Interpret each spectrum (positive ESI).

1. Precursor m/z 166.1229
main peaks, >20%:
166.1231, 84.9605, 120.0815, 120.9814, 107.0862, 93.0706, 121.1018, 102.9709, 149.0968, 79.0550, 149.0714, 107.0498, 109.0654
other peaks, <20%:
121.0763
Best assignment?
The ion is C10H16NO+. (p = 0.98). Elutes at 8.3 min.
Peak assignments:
- 79.0550 C6H7+ (loss of C4H9NO)
- 93.0706 C7H9+ (loss of C3H7NO)
- 107.0498 C7H7O+ (loss of C3H9N)
- 107.0862 C8H11+ (loss of C2H5NO)
- 109.0654 C7H9O+ (loss of C3H7N)
- 120.0815 C8H10N+ (loss of C2H6O)
- 121.1018 C9H13+ (loss of CH3NO)
- 149.0968 C10H13O+ (loss of NH3)
- 166.1231 precursor

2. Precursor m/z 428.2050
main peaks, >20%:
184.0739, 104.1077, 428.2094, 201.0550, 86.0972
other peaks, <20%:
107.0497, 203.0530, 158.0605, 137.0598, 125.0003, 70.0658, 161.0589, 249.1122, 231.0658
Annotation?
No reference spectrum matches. No formula scored well. By mass alone: 158.0605 C10H8NO+, 107.0497 C7H7O+, 104.1077 C5H14NO+, 86.0972 C5H12N+, 70.0658 C4H8N+. Possible markers: 104.1077 (choline). Elutes at 8.4 min.

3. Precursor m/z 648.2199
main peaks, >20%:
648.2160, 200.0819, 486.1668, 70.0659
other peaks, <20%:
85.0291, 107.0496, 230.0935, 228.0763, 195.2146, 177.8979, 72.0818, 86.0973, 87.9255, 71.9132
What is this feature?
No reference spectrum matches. No formula scored well. By mass alone: 107.0496 C7H7O+, 86.0973 C5H12N+, 85.0291 C4H5O2+, 70.0659 C4H8N+. Possible markers: 70.0659 (proline immonium). Elutes at 8.4 min.

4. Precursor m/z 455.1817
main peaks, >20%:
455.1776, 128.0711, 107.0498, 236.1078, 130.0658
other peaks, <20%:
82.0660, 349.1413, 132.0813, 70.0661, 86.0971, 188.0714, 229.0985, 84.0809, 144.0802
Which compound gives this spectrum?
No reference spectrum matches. No formula scored well. By mass alone: 132.0813 C9H10N+, 130.0658 C9H8N+, 128.0711 C6H10NO2+, 107.0498 C7H7O+, 86.0971 C5H12N+, 84.0809 C5H10N+, 82.0660 C5H8N+. Possible markers: 130.0658 (indole methylene), 86.0971 (leucine or isoleucine immonium). Elutes at 8.4 min.

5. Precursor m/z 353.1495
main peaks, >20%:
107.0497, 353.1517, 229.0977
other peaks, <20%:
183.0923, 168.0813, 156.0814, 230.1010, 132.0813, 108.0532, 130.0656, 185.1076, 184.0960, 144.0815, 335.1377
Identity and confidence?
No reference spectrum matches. Candidate ion formulas, none certain: C12H25N4O6S+ 0.70; C20H21N2O4+ 0.20. Top candidate: [M+H]+ of C12H24N4O6S. If C12H25N4O6S+: fragments: 229.0977 C5H17N4O4S+, 185.1076 C12H13N2+, 156.0814 C11H10N+, 132.0813 C9H10N+, 130.0656 C9H8N+, 107.0497 C7H7O+. Elutes at 8.4 min.

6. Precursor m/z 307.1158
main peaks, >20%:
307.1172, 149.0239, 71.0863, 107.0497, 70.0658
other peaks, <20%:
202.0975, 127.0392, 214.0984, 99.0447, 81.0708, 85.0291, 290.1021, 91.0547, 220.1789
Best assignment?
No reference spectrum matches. No formula scored well. By mass alone: 127.0392 C6H7O3+, 107.0497 C7H7O+, 99.0447 C5H7O2+, 91.0547 C7H7+, 85.0291 C4H5O2+, 71.0863 C5H11+, 70.0658 C4H8N+. Possible markers: 91.0547 (benzyl or tropylium), 70.0658 (proline immonium). Elutes at 8.3 min.

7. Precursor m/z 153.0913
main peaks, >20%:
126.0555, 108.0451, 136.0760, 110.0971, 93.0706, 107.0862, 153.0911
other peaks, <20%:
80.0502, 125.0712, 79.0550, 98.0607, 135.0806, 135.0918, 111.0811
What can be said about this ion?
Likely formula C9H12O2 ([M+H]+, ion C9H13O2+). Some main peaks are unassigned, so the spectrum may be mixed. Elutes at 8.3 min.

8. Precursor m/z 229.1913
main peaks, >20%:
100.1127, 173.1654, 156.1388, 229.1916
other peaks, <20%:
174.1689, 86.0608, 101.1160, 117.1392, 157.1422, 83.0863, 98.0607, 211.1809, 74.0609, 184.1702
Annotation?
[M+H]+ of C12H24N2O2, probably N-[6-(propanoylamino)hexyl]propanamide, CCC(=O)NCCCCCCNC(=O)CC. Likely class: Carboxylic acids and derivatives. (p = 0.73). Elutes at 8.4 min.
Peak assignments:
- 83.0863 C6H11+ (loss of C6H14N2O2)
- 86.0608 C4H8NO+ (loss of C8H17NO)
- 98.0607 C5H8NO+ (loss of C7H17NO)
- 100.1127 C6H14N+ (loss of C6H11NO2)
- 117.1392 C6H17N2+ (loss of C6H8O2)
- 156.1388 C9H18NO+ (loss of C3H7NO)
- 173.1654 C9H21N2O+ (loss of C3H4O)
- 229.1916 precursor
Candidates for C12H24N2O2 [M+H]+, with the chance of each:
- N-[6-(propanoylamino)hexyl]propanamide, CCC(=O)NCCCCCCNC(=O)CC, p=0.73
- other, p=0.27

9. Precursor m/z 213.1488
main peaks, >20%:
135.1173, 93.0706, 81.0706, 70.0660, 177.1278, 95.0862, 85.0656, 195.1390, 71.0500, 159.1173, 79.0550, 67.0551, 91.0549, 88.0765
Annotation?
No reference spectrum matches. No formula scored well. Mass differences fit H2O to 195.1390, 2 H2O to 177.1278, 3 H2O to 159.1173. By mass alone: 135.1173 C10H15+, 95.0862 C7H11+, 93.0706 C7H9+, 85.0656 C5H9O+, 81.0706 C6H9+, 79.0550 C6H7+. Elutes at 8.4 min.

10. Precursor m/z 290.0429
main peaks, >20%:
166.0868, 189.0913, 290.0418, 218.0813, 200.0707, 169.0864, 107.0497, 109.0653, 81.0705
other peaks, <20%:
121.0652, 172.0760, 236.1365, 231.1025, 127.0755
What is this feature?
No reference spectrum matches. No formula scored well. By mass alone: 121.0652 C8H9O+, 109.0653 C7H9O+, 107.0497 C7H7O+, 81.0705 C6H9+. Elutes at 8.4 min.

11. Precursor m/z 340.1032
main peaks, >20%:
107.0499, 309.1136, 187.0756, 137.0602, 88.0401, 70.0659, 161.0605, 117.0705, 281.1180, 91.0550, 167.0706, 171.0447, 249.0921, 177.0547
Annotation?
Likely formula C15H17NO8 ([M+H]+, ion C15H18NO8+). (p = 0.79). Elutes at 8.4 min.
Peak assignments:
- 70.0659 C4H8N+
- 88.0401 C3H6NO2+
- 91.0550 C7H7+
- 107.0499 C7H7O+
- 117.0705 C9H9+
- 137.0602 C8H9O2+
- 161.0605 C10H9O2+ (loss of C5H9NO6)
- 167.0706 C9H11O3+ (loss of C6H7NO5)
- 171.0447 C11H7O2+ (loss of C4H11NO6)
- 177.0547 C10H9O3+ (loss of C5H9NO5)
- 187.0756 C12H11O2+ (loss of C3H7NO6)

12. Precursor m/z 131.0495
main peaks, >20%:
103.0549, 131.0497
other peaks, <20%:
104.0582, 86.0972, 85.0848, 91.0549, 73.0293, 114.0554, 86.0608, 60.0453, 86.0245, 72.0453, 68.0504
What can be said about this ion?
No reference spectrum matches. No formula scored well. Mass differences fit CO to 103.0549. By mass alone: 103.0549 C8H7+. Elutes at 8.4 min.

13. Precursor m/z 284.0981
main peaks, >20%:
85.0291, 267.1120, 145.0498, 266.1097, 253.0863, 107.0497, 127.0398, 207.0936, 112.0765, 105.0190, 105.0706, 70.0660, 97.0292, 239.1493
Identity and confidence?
The ion is C9H18NO9+. A better scan would help confirm this. (p = 0.95). Elutes at 8.3 min.
Peak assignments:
- 85.0291 C4H5O2+ (loss of C5H13NO7)
- 97.0292 C5H5O2+ (loss of C4H13NO7)
- 105.0190 C3H5O4+ (loss of C6H13NO5)
- 105.0706 C8H9+ (loss of CH9NO9)
- 107.0497 C7H7O+ (loss of C2H11NO8)
- 127.0398 C6H7O3+ (loss of C3H11NO6)
- 145.0498 C6H9O4+ (loss of C3H9NO5)

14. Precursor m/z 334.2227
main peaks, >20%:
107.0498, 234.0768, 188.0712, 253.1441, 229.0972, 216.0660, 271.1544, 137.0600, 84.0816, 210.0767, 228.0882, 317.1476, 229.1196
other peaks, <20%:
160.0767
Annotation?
Best ion formula, uncertain: C16H32NO6+. This spectrum alone may not be enough to confirm it. Elutes at 8.4 min.

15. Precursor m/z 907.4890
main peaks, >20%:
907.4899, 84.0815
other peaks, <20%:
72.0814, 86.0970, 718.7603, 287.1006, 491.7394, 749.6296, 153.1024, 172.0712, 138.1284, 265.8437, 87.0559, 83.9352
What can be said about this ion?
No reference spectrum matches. No formula scored well. By mass alone: 138.1284 C9H16N+, 87.0559 C3H7N2O+, 86.0970 C5H12N+, 84.0815 C5H10N+, 72.0814 C4H10N+. Possible markers: 84.0815 (lysine or pipecolate immonium). Elutes at 8.4 min.

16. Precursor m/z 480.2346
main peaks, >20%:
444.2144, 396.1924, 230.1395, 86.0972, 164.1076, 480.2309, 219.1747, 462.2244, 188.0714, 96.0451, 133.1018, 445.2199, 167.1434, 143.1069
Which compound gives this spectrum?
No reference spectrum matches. Candidate ion formulas, none certain: C23H34N3O8+ 0.57. Top candidate: [M+H]+ of C23H33N3O8. If C23H34N3O8+: assigned ions: 444.2144 C23H30N3O6+, 230.1395 C11H20NO4+, 219.1747 C15H23O+, 188.0714 C11H10NO2+, 167.1434 C11H19O+, 164.1076 C10H14NO+, 143.1069 C8H15O2+, 133.1018 C10H13+, 96.0451 C5H6NO+, 86.0972 C5H12N+. Mass differences fit H2O to 462.2244, 2 H2O to 444.2144. Elutes at 8.5 min.

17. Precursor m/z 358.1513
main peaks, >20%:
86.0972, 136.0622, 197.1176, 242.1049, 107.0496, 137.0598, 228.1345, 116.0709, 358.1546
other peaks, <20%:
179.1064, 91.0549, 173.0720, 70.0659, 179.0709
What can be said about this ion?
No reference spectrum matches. No formula scored well. By mass alone: 136.0622 C5H6N5+, 116.0709 C5H10NO2+, 107.0496 C7H7O+, 91.0549 C7H7+, 86.0972 C5H12N+, 70.0659 C4H8N+. Possible markers: 136.0622 (protonated adenine), 86.0972 (leucine or isoleucine immonium). Elutes at 8.4 min.

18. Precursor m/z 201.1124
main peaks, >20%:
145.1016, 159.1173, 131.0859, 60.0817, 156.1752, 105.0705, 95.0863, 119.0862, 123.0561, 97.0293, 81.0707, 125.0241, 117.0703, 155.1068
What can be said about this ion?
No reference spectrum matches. No formula scored well. Mass differences fit CH2O2 to 155.1068. By mass alone: 97.0293 C5H5O2+, 95.0863 C7H11+, 81.0707 C6H9+. Elutes at 8.5 min.

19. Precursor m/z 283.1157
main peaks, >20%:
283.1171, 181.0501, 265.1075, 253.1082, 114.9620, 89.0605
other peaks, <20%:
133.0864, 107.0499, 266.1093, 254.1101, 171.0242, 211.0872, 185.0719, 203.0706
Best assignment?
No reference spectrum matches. No formula scored well. By mass alone: 133.0864 C6H13O3+, 107.0499 C7H7O+, 89.0605 C4H9O2+. Possible markers: 133.0864 (polyethylene glycol unit), 89.0605 (polyethylene glycol unit). Elutes at 8.4 min.

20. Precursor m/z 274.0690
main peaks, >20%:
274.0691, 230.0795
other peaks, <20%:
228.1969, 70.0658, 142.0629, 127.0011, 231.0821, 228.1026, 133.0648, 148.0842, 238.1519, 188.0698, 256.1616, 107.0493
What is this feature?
Best ion formula, uncertain: C12H13NNaO5+. (p = 0.51). Elutes at 8.4 min.
Peak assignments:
- 70.0658 C4H8N+
- 127.0011 C3H4NaO4+ (loss of C9H9NO)
- 133.0648 C9H9O+ (loss of C3H4NNaO4)
- 142.0629 C8H9NNa+ (loss of C4H4O5)
- 188.0698 C9H11NNaO2+ (loss of C3H2O3)
- 230.0795 C11H13NNaO3+ (loss of CO2)
- 274.0691 precursor

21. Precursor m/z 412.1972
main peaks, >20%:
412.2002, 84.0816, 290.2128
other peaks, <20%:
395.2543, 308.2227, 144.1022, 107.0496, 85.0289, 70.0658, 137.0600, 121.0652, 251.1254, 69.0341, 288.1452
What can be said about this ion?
Likely formula C20H29NO8 ([M+H]+, ion C20H30NO8+). A better scan would help confirm this. (p = 0.79). Elutes at 8.3 min.
Peak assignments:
- 69.0341 C4H5O+
- 70.0658 C4H8N+
- 84.0816 C5H10N+
- 85.0289 C4H5O2+
- 107.0496 C7H7O+
- 121.0652 C8H9O+
- 137.0600 C8H9O2+
- 144.1022 C7H14NO2+
- 290.2128 C18H28NO2+ (loss of C2H2O6)
- 412.2002 precursor

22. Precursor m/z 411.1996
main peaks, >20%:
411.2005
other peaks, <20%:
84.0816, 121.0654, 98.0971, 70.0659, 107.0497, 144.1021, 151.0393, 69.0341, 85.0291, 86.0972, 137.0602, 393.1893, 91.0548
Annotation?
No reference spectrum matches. No formula scored well. By mass alone: 121.0654 C8H9O+, 107.0497 C7H7O+, 98.0971 C6H12N+, 91.0548 C7H7+, 86.0972 C5H12N+, 85.0291 C4H5O2+, 84.0816 C5H10N+, 70.0659 C4H8N+, 69.0341 C4H5O+. Possible markers: 84.0816 (lysine or pipecolate immonium), 70.0659 (proline immonium). Elutes at 8.4 min.

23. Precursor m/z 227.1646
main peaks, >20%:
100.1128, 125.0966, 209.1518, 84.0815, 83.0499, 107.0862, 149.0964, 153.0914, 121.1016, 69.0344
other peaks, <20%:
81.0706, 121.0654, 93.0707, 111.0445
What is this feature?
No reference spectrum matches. No formula scored well. By mass alone: 125.0966 C8H13O+, 121.1016 C9H13+, 111.0445 C6H7O2+, 107.0862 C8H11+, 93.0707 C7H9+, 83.0499 C5H7O+, 81.0706 C6H9+. Elutes at 8.3 min.

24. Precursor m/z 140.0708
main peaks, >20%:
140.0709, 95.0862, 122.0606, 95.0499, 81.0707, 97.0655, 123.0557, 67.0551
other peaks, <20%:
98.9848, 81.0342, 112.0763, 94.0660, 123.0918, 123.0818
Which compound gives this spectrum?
The ion is C7H10NO2+. (p = 0.99). Elutes at 8.4 min.
Peak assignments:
- 67.0551 C5H7+ (loss of C2H3NO2)
- 81.0342 C5H5O+ (loss of C2H5NO)
- 81.0707 C6H9+ (loss of CHNO2)
- 94.0660 C6H8N+ (loss of CH2O2)
- 95.0499 C6H7O+ (loss of CH3NO)
- 97.0655 C6H9O+ (loss of HNCO)
- 112.0763 C6H10NO+ (loss of CO)
- 122.0606 C7H8NO+ (loss of H2O)
- 140.0709 precursor

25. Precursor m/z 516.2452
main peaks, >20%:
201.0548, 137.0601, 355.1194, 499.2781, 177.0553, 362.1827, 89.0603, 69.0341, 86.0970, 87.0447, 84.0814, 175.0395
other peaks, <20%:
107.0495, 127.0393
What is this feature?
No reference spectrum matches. No formula scored well. By mass alone: 127.0393 C6H7O3+, 107.0495 C7H7O+, 89.0603 C4H9O2+, 87.0447 C4H7O2+, 86.0970 C5H12N+, 84.0814 C5H10N+, 69.0341 C4H5O+. Possible markers: 89.0603 (polyethylene glycol unit), 86.0970 (leucine or isoleucine immonium), 84.0814 (lysine or pipecolate immonium). Elutes at 8.3 min.

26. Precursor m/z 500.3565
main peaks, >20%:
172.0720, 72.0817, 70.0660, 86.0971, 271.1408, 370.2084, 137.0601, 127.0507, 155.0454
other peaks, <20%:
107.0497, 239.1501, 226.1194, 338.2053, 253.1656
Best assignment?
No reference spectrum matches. No formula scored well. By mass alone: 127.0507 C5H7N2O2+, 107.0497 C7H7O+, 86.0971 C5H12N+, 70.0660 C4H8N+. Possible markers: 86.0971 (leucine or isoleucine immonium), 70.0660 (proline immonium). Elutes at 8.4 min.

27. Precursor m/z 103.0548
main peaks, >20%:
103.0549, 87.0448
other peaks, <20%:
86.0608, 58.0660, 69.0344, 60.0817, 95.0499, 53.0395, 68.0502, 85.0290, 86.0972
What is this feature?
The ion is C8H7+. Possibly formed in the source. Elutes at 8.4 min.

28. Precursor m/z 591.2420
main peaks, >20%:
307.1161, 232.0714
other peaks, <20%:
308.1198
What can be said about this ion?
Likely formula C14H20O6 ([2M+Na]+, ion C28H40NaO12+). This ion alone may not settle the call. (p = 0.88). Elutes at 8.4 min.
Peak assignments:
- 232.0714 C11H13NaO4+•
- 307.1161 C14H20NaO6+

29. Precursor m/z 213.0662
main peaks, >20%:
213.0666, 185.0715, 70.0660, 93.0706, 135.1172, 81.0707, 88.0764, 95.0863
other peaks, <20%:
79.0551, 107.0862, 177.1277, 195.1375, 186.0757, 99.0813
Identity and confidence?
Best ion formula, uncertain: C12H9N2O2+. A better scan would help confirm this. Elutes at 8.3 min.

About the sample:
Organism or sample type: Cyrtopodium glutiniferum
Mass spectrometer: Q Exactive Plus
Study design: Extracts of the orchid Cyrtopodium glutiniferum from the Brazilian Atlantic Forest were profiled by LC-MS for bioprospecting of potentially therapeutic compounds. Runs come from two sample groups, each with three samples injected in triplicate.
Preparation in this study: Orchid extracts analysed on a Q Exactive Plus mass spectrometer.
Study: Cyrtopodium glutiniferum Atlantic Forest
